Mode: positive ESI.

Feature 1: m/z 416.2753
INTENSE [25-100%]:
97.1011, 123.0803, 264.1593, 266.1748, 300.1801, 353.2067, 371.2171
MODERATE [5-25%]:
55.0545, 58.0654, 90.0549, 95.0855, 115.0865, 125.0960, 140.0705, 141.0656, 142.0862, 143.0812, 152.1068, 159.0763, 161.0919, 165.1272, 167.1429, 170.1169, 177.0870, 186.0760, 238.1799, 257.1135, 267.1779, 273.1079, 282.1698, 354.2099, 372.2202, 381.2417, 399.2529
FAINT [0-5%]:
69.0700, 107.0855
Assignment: Tentative formulas, best first: C20H38N3O6+, score 0.49. Mass differences fit C2H7N to 371.2171. Fragments with one fitting formula: 167.1429 C11H19O+, 165.1272 C11H17O+, 161.0919 C6H13N2O3+, 159.0763 C6H11N2O3+, 152.1068 C9H14NO+, 143.0812 C6H11N2O2+, 142.0862 C7H12NO2+, 141.0656 C6H9N2O2+, 140.0705 C7H10NO2+, 125.0960 C8H13O+, 123.0803 C8H11O+, 115.0865 C5H11N2O+, 97.1011 C7H13+, 95.0855 C7H11+, 90.0549 C3H8NO2+, 58.0654 C3H8N+, 55.0545 C4H7+. tR 4.0 min.

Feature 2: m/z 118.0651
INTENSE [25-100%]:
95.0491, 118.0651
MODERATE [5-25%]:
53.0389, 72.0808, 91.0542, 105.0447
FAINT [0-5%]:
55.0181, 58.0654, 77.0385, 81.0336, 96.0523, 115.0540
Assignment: The ion is C8H8N+. tR 4.1 min.

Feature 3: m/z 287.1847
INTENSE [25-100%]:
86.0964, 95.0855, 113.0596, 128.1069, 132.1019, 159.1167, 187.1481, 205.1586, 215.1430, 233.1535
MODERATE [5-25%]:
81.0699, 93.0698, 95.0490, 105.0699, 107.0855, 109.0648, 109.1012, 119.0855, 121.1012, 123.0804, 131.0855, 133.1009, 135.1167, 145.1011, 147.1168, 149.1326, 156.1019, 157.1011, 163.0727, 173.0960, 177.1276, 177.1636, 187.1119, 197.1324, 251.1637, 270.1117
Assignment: Mass differences fit 2 H2O to 251.1637, 3 H2O to 233.1535. Fragments with one fitting formula: 149.1326 C11H17+, 147.1168 C11H15+, 145.1011 C11H13+, 135.1167 C10H15+, 131.0855 C10H11+, 128.1069 C7H14NO+, 123.0804 C8H11O+, 119.0855 C9H11+, 113.0596 C6H9O2+, 109.1012 C8H13+, 109.0648 C7H9O+, 107.0855 C8H11+, 105.0699 C8H9+, 95.0855 C7H11+, 95.0490 C6H7O+, 93.0698 C7H9+, 86.0964 C5H12N+, 81.0699 C6H9+. Possible markers: 86.0964 (leucine or isoleucine immonium). tR 4.0 min.

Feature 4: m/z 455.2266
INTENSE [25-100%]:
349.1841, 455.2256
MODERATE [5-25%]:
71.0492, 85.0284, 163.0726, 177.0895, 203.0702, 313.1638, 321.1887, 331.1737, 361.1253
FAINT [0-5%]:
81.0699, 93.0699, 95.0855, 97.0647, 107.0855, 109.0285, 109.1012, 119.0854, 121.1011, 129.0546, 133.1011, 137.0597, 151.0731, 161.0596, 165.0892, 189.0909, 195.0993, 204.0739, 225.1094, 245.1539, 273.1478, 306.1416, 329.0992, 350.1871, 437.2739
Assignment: C22H32N4NaO5+; most likely C22H32N4O5 as [M+Na]+. No structure assigned. A better scan would help confirm this. tR 4.2 min.
Ranked candidates for C22H32N4O5 [M+Na]+: CC(C)CC1NC(=O)C(C)N(C)C(=O)CNC(=O)C(C(O)c2ccccc2)N(C)C1=O, p=37% | not listed, p=63%
Fragment ions: m/z 455.2256 C22H32N4NaO5+ (precursor) | m/z 349.1841 C15H26N4NaO4+ | m/z 331.1737 C15H24N4NaO3+ | m/z 321.1887 C14H26N4NaO3+ | m/z 313.1638 C15H22N4NaO2+ | m/z 306.1416 C13H21N3NaO4+ | m/z 273.1478 C17H21O3+ | m/z 245.1539 C16H21O2+ | m/z 225.1094 C10H18NaO4+ | m/z 203.0702 C12H11O3+ | m/z 195.0993 C9H16NaO3+ | m/z 189.0909 C12H13O2+ | m/z 165.0892 C8H14NaO2+ | m/z 163.0726 C8H12NaO2+ | m/z 161.0596 C10H9O2+ | m/z 151.0731 C7H12NaO2+ | m/z 137.0597 C8H9O2+ | m/z 133.1011 C10H13+ | m/z 129.0546 C6H9O3+ | m/z 119.0854 C9H11+ | m/z 109.1012 C8H13+ | m/z 109.0285 C6H5O2+ | m/z 107.0855 C8H11+ | m/z 97.0647 C6H9O+ | m/z 95.0855 C7H11+ | m/z 93.0699 C7H9+ | m/z 85.0284 C4H5O2+ | m/z 81.0699 C6H9+ | m/z 71.0492 C4H7O+

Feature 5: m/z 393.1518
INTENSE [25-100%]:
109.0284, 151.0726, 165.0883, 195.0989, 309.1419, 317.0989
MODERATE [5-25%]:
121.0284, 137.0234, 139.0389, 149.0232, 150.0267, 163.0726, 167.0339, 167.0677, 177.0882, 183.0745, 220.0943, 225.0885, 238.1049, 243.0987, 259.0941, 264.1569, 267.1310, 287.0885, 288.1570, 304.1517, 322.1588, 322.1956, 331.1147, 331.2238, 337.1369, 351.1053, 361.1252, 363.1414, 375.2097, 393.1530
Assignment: Mass differences fit CH2O to 363.1414, CH4O to 361.1252. Fragments with one fitting formula: 139.0389 C7H7O3+, 109.0284 C6H5O2+. tR 4.1 min.

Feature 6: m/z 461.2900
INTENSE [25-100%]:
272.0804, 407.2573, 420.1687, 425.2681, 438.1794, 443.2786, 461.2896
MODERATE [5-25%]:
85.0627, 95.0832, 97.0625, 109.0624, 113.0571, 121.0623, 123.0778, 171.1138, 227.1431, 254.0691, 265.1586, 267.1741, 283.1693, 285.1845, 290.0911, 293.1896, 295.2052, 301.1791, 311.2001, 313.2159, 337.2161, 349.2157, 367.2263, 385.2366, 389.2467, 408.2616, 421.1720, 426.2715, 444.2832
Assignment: The ion is C27H41O6+. tR 4.1 min.

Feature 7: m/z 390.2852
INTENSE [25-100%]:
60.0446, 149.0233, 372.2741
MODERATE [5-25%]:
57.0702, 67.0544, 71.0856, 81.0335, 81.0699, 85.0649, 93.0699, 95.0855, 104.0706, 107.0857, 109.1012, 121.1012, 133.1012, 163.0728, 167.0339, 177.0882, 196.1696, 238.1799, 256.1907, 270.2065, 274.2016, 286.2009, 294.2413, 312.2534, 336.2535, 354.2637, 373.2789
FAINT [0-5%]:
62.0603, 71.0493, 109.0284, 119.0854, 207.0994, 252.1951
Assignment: Tentative composition C20H40NO6+. tR 4.2 min.
Ranked candidates for C20H39NO6 [M+H]+: sphingofungin B, CCCCCCC(O)CCCCCCC=CC(O)C(O)C(O)C(N)C(=O)O, p=14% | not listed, p=86%
Fragment ions: m/z 372.2741 C20H38NO5+ | m/z 354.2637 C20H36NO4+ | m/z 336.2535 C20H34NO3+ | m/z 312.2534 C18H34NO3+ | m/z 286.2009 C15H28NO4+ | m/z 274.2016 C14H28NO4+ | m/z 270.2065 C15H28NO3+ | m/z 256.1907 C14H26NO3+ | m/z 196.1696 C12H22NO+ | m/z 167.0339 C8H7O4+ | m/z 149.0233 C8H5O3+ | m/z 133.1012 C10H13+ | m/z 119.0854 C9H11+ | m/z 109.1012 C8H13+ | m/z 109.0284 C6H5O2+ | m/z 107.0857 C8H11+ | m/z 104.0706 C4H10NO2+ | m/z 95.0855 C7H11+ | m/z 93.0699 C7H9+ | m/z 85.0649 C5H9O+ | m/z 81.0699 C6H9+ | m/z 81.0335 C5H5O+ | m/z 71.0856 C5H11+ | m/z 71.0493 C4H7O+ | m/z 67.0544 C5H7+ | m/z 62.0603 C2H8NO+ | m/z 60.0446 C2H6NO+ | m/z 57.0702 C4H9+

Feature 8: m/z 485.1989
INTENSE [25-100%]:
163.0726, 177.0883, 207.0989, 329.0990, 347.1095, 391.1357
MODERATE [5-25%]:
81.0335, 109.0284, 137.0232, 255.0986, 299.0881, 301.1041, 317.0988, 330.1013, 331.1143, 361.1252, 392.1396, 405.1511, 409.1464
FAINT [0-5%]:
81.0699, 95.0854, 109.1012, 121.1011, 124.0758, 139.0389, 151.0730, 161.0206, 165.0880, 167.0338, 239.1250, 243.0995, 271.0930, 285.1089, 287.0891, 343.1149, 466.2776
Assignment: Fragments with one fitting formula: 109.0284 C6H5O2+, 81.0335 C5H5O+. tR 4.1 min.

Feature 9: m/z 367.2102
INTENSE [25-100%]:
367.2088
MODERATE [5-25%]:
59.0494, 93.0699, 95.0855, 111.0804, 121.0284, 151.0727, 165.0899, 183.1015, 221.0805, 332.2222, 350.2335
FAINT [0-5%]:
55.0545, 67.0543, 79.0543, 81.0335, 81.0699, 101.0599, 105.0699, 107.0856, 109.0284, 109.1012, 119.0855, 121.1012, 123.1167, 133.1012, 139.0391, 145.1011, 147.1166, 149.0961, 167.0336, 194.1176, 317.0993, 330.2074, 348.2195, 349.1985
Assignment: Fragments with one fitting formula: 149.0961 C10H13O+, 147.1166 C11H15+, 145.1011 C11H13+, 139.0391 C7H7O3+, 133.1012 C10H13+, 123.1167 C9H15+, 119.0855 C9H11+, 111.0804 C7H11O+, 109.1012 C8H13+, 109.0284 C6H5O2+, 107.0856 C8H11+, 105.0699 C8H9+, 101.0599 C5H9O2+, 95.0855 C7H11+, 93.0699 C7H9+, 81.0699 C6H9+, 81.0335 C5H5O+, 79.0543 C6H7+, 67.0543 C5H7+, 59.0494 C3H7O+, 55.0545 C4H7+. tR 4.1 min.

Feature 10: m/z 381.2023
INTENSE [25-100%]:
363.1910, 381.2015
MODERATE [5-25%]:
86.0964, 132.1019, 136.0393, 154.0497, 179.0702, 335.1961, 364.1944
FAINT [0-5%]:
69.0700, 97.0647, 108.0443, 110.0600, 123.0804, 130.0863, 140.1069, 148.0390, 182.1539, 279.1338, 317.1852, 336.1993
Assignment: Tentative composition C19H29N2O6+. A better scan would help confirm this. tR 4.1 min.
Fragment ions: m/z 381.2015 C19H29N2O6+ (precursor) | m/z 363.1910 C19H27N2O5+ | m/z 335.1961 C18H27N2O4+ | m/z 317.1852 C18H25N2O3+ | m/z 279.1338 C14H19N2O4+ | m/z 182.1539 C11H20NO+ | m/z 179.0702 C10H11O3+ | m/z 154.0497 C7H8NO3+ | m/z 140.1069 C8H14NO+ | m/z 136.0393 C7H6NO2+ | m/z 132.1019 C6H14NO2+ | m/z 108.0443 C6H6NO+ | m/z 86.0964 C5H12N+ | m/z 69.0700 C5H9+

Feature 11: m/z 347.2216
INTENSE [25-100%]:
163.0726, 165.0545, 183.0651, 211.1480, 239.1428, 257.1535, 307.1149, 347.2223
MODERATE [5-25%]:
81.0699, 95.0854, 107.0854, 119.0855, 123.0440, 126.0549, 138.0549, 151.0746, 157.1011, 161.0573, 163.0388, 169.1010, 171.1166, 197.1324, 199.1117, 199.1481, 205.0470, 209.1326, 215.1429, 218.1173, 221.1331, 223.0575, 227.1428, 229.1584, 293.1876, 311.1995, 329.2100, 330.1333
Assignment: The ion is C21H31O4+. tR 4.1 min.
Ranked candidates: CC12CCC3C(C1CCC2=O)C1(CC2CC(=O)CCC23C)OCCO1 as [M+H]+, p=4% | formebolone m, CC12C=C(CO)C(=O)C=C1CCC1C2C(O)CC2(C)C1CCC2(C)O as [M+H]+, p=4% | Insignin A, CC(=O)C1COC(O)C2(O)C3CC=C4CC(O)CCC4(C)C3CCC12C as [M+H-H2O]+, p=3% | not listed, p=89%
Fragment ions: m/z 347.2223 C21H31O4+ (precursor) | m/z 329.2100 C21H29O3+ | m/z 311.1995 C21H27O2+ | m/z 257.1535 C17H21O2+ | m/z 229.1584 C16H21O+ | m/z 227.1428 C16H19O+ | m/z 215.1429 C15H19O+ | m/z 211.1480 C16H19+ | m/z 199.1481 C15H19+ | m/z 199.1117 C14H15O+ | m/z 197.1324 C15H17+ | m/z 183.0651 C9H11O4+ | m/z 171.1166 C13H15+ | m/z 169.1010 C13H13+ | m/z 165.0545 C9H9O3+ | m/z 163.0388 C9H7O3+ | m/z 157.1011 C12H13+ | m/z 151.0746 C9H11O2+ | m/z 123.0440 C7H7O2+ | m/z 119.0855 C9H11+ | m/z 107.0854 C8H11+ | m/z 95.0854 C7H11+ | m/z 81.0699 C6H9+

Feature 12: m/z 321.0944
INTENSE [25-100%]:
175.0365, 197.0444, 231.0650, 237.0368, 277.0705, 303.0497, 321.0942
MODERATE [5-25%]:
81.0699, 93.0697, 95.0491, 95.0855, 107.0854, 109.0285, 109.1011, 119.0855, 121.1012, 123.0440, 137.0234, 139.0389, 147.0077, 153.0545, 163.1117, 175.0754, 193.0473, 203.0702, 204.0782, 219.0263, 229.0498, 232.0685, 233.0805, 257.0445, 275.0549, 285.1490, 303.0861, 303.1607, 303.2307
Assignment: Tentative composition C14H18NaO7+. tR 4.1 min.
Ranked candidates for C14H18O7 [M+Na]+: CCOC(=O)C(O)(C(=O)OCC)c1cc(O)cc(OC)c1, p=21% | not listed, p=79%
Fragment ions: m/z 321.0942 C14H18NaO7+ (precursor) | m/z 237.0368 C9H10NaO6+ | m/z 233.0805 C13H13O4+ | m/z 231.0650 C13H11O4+ | m/z 229.0498 C13H9O4+ | m/z 219.0263 C9H8NaO5+ | m/z 203.0702 C12H11O3+ | m/z 197.0444 C9H9O5+ | m/z 193.0473 C8H10NaO4+ | m/z 175.0754 C11H11O2+ | m/z 175.0365 C8H8NaO3+ | m/z 163.1117 C11H15O+ | m/z 153.0545 C8H9O3+ | m/z 139.0389 C7H7O3+ | m/z 137.0234 C7H5O3+ | m/z 123.0440 C7H7O2+ | m/z 119.0855 C9H11+ | m/z 109.1011 C8H13+ | m/z 109.0285 C6H5O2+ | m/z 107.0854 C8H11+ | m/z 95.0855 C7H11+ | m/z 95.0491 C6H7O+ | m/z 93.0697 C7H9+ | m/z 81.0699 C6H9+

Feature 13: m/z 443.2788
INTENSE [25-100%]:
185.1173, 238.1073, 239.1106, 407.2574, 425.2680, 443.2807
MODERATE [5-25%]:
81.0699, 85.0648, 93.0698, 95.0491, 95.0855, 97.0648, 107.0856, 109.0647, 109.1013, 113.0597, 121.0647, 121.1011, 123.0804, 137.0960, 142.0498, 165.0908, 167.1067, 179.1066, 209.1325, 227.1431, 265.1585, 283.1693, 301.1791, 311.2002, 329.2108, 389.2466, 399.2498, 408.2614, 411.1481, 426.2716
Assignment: C27H39O5+; most likely C27H38O5 as [M+H]+. No structure assigned. tR 4.2 min.
Fragment ions: m/z 443.2807 C27H39O5+ (precursor) | m/z 425.2680 C27H37O4+ | m/z 407.2574 C27H35O3+ | m/z 389.2466 C27H33O2+ | m/z 329.2108 C21H29O3+ | m/z 311.2002 C21H27O2+ | m/z 301.1791 C19H25O3+ | m/z 283.1693 C19H23O2+ | m/z 265.1585 C19H21O+ | m/z 227.1431 C16H19O+ | m/z 209.1325 C16H17+ | m/z 185.1173 C10H17O3+ | m/z 179.1066 C11H15O2+ | m/z 167.1067 C10H15O2+ | m/z 165.0908 C10H13O2+ | m/z 137.0960 C9H13O+ | m/z 123.0804 C8H11O+ | m/z 121.0647 C8H9O+ | m/z 113.0597 C6H9O2+ | m/z 109.1013 C8H13+ | m/z 109.0647 C7H9O+ | m/z 107.0856 C8H11+ | m/z 97.0648 C6H9O+ | m/z 95.0855 C7H11+ | m/z 95.0491 C6H7O+ | m/z 93.0698 C7H9+ | m/z 85.0648 C5H9O+ | m/z 81.0699 C6H9+

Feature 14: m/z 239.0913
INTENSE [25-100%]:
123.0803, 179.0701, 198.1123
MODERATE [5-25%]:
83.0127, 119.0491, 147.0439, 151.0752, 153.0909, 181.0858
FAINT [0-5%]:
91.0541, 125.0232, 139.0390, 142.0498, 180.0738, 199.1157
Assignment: C12H15O5+; most likely C12H14O5 as [M+H]+. No structure assigned. Class: Pyrans. tR 4.1 min.
Ranked candidates for C12H14O5 [M+H]+: 8-Acetoxy pestalopyrone, COc1cc(C(C)=CCOC(C)=O)oc(=O)c1, p=5% | Methyl convolvulopyrone, COC(=O)C(C)=Cc1cc(OC)c(C)c(=O)o1, p=4% | CC(=O)OCC=C(C)c1cc(O)c(C)c(=O)o1 (in silico), p=3% | not listed, p=88%
Fragment ions: m/z 181.0858 C10H13O3+ | m/z 179.0701 C10H11O3+ | m/z 153.0909 C9H13O2+ | m/z 151.0752 C9H11O2+ | m/z 147.0439 C9H7O2+ | m/z 125.0232 C6H5O3+ | m/z 123.0803 C8H11O+ | m/z 119.0491 C8H7O+ | m/z 91.0541 C7H7+ | m/z 83.0127 C4H3O2+

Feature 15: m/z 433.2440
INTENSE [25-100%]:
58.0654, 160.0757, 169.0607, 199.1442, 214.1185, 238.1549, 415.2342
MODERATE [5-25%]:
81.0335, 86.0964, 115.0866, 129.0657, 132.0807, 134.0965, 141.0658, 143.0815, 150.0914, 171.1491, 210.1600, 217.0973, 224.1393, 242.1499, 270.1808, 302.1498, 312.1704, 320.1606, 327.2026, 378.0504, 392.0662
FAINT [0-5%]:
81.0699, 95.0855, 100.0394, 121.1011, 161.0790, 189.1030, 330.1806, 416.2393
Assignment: [M+H]+ of C22H32N4O5; a weak lead is CC(C)CC1NC(=O)C(C)N(C)C(=O)CNC(=O)C(C(O)c2ccccc2)N(C)C1=O or something close to it. tR 4.2 min.
Ranked candidates for C22H32N4O5 [M+H]+: CC(C)CC1NC(=O)C(C)N(C)C(=O)CNC(=O)C(C(O)c2ccccc2)N(C)C1=O, p=66% | not listed, p=34%
Fragment ions: m/z 415.2342 C22H31N4O4+ | m/z 330.1806 C18H24N3O3+ | m/z 327.2026 C15H27N4O4+ | m/z 320.1606 C16H22N3O4+ | m/z 312.1704 C18H22N3O2+ | m/z 302.1498 C16H20N3O3+ | m/z 270.1808 C13H24N3O3+ | m/z 242.1499 C11H20N3O3+ | m/z 238.1549 C12H20N3O2+ | m/z 224.1393 C11H18N3O2+ | m/z 217.0973 C12H13N2O2+ | m/z 214.1185 C9H16N3O3+ | m/z 210.1600 C11H20N3O+ | m/z 199.1442 C10H19N2O2+ | m/z 189.1030 C11H13N2O+ | m/z 171.1491 C9H19N2O+ | m/z 169.0607 C7H9N2O3+ | m/z 160.0757 C10H10NO+ | m/z 150.0914 C9H12NO+ | m/z 143.0815 C6H11N2O2+ | m/z 141.0658 C6H9N2O2+ | m/z 134.0965 C9H12N+ | m/z 132.0807 C9H10N+ | m/z 129.0657 C5H9N2O2+ | m/z 115.0866 C5H11N2O+ | m/z 95.0855 C7H11+ | m/z 86.0964 C5H12N+ | m/z 81.0699 C6H9+ | m/z 81.0335 C5H5O+ | m/z 58.0654 C3H8N+

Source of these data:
Sample origin: Alternaria
Acquired on: Q Exactive
Study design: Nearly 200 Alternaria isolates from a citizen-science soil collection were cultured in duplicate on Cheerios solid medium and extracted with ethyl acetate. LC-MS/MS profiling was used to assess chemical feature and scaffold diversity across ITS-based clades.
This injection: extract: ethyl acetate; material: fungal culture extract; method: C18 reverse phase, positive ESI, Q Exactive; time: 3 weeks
Title: Chemical and Genetic Fungal Diversity
